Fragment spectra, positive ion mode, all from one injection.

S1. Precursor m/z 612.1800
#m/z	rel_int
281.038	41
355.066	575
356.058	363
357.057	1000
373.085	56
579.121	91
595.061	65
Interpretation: Reads as siloxane background ion. A better scan would help confirm this. RT 47.4 min.

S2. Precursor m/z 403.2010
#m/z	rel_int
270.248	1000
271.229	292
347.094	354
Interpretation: Tentative composition C23H32O4P+. A better scan would help confirm this. Some main peaks are unassigned, so the spectrum may be mixed. RT 22.9 min.

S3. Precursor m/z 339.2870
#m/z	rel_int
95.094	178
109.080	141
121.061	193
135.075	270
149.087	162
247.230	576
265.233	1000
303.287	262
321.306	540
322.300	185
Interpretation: The ion is C21H39O3+. A better scan would help confirm this. Some main peaks are unassigned, so the spectrum may be mixed. RT 48.9 min.

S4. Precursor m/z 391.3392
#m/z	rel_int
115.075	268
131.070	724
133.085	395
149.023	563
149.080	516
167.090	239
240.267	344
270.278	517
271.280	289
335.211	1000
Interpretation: Tentative composition C22H47O5+. A better scan would help confirm this. RT 23.7 min.

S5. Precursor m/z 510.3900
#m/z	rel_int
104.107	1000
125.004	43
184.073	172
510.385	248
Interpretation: Probably LPC O-18:0, C26H56NO6P, as [M+H]+. RT 23.2 min.
Peaks:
- 510.385: C26H57NO6P+ (precursor)
- 184.073: C5H15NO4P+
- 104.107: C5H14NO+

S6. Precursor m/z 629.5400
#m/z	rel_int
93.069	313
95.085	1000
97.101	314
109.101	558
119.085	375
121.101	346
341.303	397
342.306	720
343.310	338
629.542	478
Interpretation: Fragments with one fitting formula: 121.101 C9H13+, 119.085 C9H11+, 109.101 C8H13+, 97.101 C7H13+, 95.085 C7H11+, 93.069 C7H9+. RT 26.0 min.

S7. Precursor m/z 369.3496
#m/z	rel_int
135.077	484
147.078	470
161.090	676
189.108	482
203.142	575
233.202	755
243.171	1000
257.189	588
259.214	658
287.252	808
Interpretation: The ion is C27H45+. A better scan would help confirm this. Some main peaks are unassigned, so the spectrum may be mixed. RT 41.0 min.

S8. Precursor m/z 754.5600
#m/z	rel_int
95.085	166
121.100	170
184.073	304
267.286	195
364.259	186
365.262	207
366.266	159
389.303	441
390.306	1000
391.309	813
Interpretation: Fragments with one fitting formula: 121.100 C9H13+, 95.085 C7H11+. RT 47.6 min.

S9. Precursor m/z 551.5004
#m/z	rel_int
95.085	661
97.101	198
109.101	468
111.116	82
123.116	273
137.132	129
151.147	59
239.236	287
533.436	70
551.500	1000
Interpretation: The ion is C35H67O4+. RT 25.4 min.
Peaks:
- 551.500: C35H67O4+ (precursor)
- 239.236: C16H31O+
- 151.147: C11H19+
- 137.132: C10H17+
- 123.116: C9H15+
- 111.116: C8H15+
- 109.101: C8H13+
- 97.101: C7H13+
- 95.085: C7H11+

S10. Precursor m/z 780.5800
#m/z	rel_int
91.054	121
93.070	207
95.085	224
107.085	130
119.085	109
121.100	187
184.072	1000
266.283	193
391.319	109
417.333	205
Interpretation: Fragments with one fitting formula: 121.100 C9H13+, 119.085 C9H11+, 107.085 C8H11+, 95.085 C7H11+, 93.070 C7H9+, 91.054 C7H7+. RT 51.3 min.

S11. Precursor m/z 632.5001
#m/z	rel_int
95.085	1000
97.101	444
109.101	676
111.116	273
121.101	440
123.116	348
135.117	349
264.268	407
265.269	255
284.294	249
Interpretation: Candidate ion formulas, none certain: C42H66NO3+, score 0.65. If C42H66NO3+: main product ions: 284.294 C18H38NO+, 264.268 C18H34N+, 135.117 C10H15+, 123.116 C9H15+, 121.101 C9H13+, 111.116 C8H15+, 109.101 C8H13+, 97.101 C7H13+, 95.085 C7H11+. RT 51.3 min.

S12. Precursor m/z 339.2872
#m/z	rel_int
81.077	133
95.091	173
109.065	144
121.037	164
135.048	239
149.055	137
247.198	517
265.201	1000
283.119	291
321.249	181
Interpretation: The ion is C21H39O3+. A better scan would help confirm this. Some main peaks are unassigned, so the spectrum may be mixed. RT 25.6 min.

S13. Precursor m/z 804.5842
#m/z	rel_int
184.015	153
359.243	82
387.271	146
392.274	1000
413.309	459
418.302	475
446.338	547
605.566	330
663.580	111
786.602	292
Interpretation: Tentative composition C47H83NO7P+. RT 50.9 min.

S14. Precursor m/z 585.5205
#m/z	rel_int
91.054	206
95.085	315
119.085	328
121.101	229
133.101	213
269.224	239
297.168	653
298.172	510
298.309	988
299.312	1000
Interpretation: Fragments with one fitting formula: 133.101 C10H13+, 121.101 C9H13+, 119.085 C9H11+, 95.085 C7H11+, 91.054 C7H7+. RT 25.3 min.

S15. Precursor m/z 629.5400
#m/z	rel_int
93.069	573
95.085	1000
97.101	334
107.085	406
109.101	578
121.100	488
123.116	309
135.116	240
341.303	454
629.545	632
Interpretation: Fragments with one fitting formula: 135.116 C10H15+, 123.116 C9H15+, 121.100 C9H13+, 109.101 C8H13+, 107.085 C8H11+, 97.101 C7H13+, 95.085 C7H11+, 93.069 C7H9+. Candidate ion formulas, none certain: C36H73N2O6+, score 0.23. RT 35.9 min.

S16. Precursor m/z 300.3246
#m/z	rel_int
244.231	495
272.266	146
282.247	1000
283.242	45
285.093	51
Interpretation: The ion is C19H42NO+. A better scan would help confirm this. RT 22.1 min.

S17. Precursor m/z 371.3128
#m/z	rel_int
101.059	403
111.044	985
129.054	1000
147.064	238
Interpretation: Likely Di(2-ethylhexyl) adipate, CCCCC(CC)COC(=O)CCCCC(=O)OCC(CC)CCCC (C22H42O4, [M+H]+). RT 26.4 min.
Candidates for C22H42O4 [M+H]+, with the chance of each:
- Di(2-ethylhexyl) adipate, CCCCC(CC)COC(=O)CCCCC(=O)OCC(CC)CCCC 0.76
- Dioctyl adipate, CCCCCCCCOC(=O)CCCCC(=O)OCCCCCCCC 0.07
- none of these 0.17
Peaks:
- 147.064: C6H11O4+
- 129.054: C6H9O3+
- 111.044: C6H7O2+
- 101.059: C5H9O2+

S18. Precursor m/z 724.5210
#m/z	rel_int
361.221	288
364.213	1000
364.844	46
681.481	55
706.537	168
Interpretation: The ion is C41H75NO7P+. Likely class: Glycerophospholipids. A better scan would help confirm this. RT 50.8 min.
Peaks:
- 681.481: C39H70O7P+ loss of C2H5N
- 364.213: C21H33O3P+•

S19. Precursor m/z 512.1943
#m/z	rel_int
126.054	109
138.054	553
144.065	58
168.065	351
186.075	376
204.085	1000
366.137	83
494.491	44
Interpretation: Tentatively globo-H, CC(=O)NC1C(O)OC(CO)C(O)C1OC1OC(CO)C(O)C(O)C1OC1OC(C)C(O)C(O)C1O or a related isomer (C20H35NO15, [M+H-H2O]+). RT 35.5 min.
Candidates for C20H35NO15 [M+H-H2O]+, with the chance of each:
- globo-H, CC(=O)NC1C(O)OC(CO)C(O)C1OC1OC(CO)C(O)C(O)C1OC1OC(C)C(O)C(O)C1O 0.16
- Glycan Le-X Trisaccharide, CC(=O)NC1C(O)OC(CO)C(OC2OC(CO)C(O)C(O)C2O)C1OC1OC(C)C(O)C(O)C1O 0.08
- Glycan Le-A Trisaccharide, CC(=O)NC1C(O)OC(CO)C(OC2OC(C)C(O)C(O)C2O)C1OC1OC(CO)C(O)C(O)C1O 0.06
- none of these 0.70
Peaks:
- 366.137: C14H24NO10+
- 204.085: C8H14NO5+
- 186.075: C8H12NO4+
- 168.065: C8H10NO3+
- 144.065: C6H10NO3+
- 138.054: C7H8NO2+
- 126.054: C6H8NO2+

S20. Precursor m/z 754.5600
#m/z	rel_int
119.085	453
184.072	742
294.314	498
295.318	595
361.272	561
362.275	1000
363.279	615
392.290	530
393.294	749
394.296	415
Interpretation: Fragments with one fitting formula: 119.085 C9H11+. RT 48.8 min.

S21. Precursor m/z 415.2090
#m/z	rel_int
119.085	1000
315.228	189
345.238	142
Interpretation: Tentative composition C24H31O6+. RT 22.8 min.
Candidates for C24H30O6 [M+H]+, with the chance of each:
- Dimethyldibenzylidene sorbitol, Cc1ccc(C2OC3COC(c4ccc(C)c(C)c4)OC3C(C(O)CO)O2)cc1C 0.20
- CCc1ccc(C2OC3COC(c4ccc(CC)cc4)OC3C(C(O)CO)O2)cc1 0.09
- none of these 0.71
Peaks:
- 119.085: C9H11+

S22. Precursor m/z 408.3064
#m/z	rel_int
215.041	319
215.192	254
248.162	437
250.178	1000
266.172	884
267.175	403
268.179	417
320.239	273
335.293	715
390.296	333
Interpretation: Mass differences fit H2O to 390.296. RT 22.9 min.

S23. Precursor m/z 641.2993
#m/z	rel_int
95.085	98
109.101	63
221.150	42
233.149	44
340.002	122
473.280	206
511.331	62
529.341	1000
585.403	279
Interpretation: Fragments with one fitting formula: 109.101 C8H13+, 95.085 C7H11+. RT 41.1 min.

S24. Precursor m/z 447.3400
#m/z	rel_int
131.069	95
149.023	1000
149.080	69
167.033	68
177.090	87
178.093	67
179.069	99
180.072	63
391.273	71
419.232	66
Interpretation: Fragments with one fitting formula: 149.080 C6H13O4+, 131.069 C6H11O3+. RT 31.3 min.

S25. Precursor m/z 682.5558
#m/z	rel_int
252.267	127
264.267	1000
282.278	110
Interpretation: Probably HexCer 34:1;O2, C40H77NO8, as [M+H-H2O]+. RT 39.4 min.
Peaks:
- 282.278: C18H36NO+
- 264.267: C18H34N+
- 252.267: C17H34N+

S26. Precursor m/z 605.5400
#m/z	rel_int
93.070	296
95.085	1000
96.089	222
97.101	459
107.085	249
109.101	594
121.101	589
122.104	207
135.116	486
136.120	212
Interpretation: Fragments with one fitting formula: 135.116 C10H15+, 121.101 C9H13+, 109.101 C8H13+, 107.085 C8H11+, 97.101 C7H13+, 95.085 C7H11+, 93.070 C7H9+. RT 45.2 min.

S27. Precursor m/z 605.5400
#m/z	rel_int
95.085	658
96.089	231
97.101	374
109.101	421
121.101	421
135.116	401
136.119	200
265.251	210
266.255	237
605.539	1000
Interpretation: Fragments with one fitting formula: 135.116 C10H15+, 121.101 C9H13+, 109.101 C8H13+, 97.101 C7H13+, 95.085 C7H11+. RT 25.8 min.

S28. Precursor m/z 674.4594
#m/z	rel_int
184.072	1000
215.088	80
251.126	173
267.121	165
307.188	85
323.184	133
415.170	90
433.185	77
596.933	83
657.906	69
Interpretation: Candidate ion formulas, none certain: C39H64NO8+, score 0.55. The first would be C39H63NO8 as [M+H]+. If C39H64NO8+: peaks explained: 433.185 C23H29O8+, 323.184 C18H27O5+, 307.188 C18H27O4+, 267.121 C14H19O5+, 251.126 C14H19O4+. RT 22.1 min.

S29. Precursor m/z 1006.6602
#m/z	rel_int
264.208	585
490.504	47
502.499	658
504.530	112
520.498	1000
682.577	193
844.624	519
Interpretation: The ion is C52H96NO17+. A better scan would help confirm this. RT 35.5 min.

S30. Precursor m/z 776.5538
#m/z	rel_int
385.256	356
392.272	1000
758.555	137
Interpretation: The ion is C45H79NO7P+. A better scan would help confirm this. RT 48.1 min.

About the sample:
Organism: Homo sapiens
Instrument: LTQ Orbitrap Velos
Preparation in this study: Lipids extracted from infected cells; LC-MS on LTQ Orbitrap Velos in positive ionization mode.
Time: 72 h post-infection
Treatment: icSARS-CoV infection
Material: cells
Method: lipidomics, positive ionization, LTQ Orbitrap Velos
Strain: 2B4
Dose: MOI 5
Title: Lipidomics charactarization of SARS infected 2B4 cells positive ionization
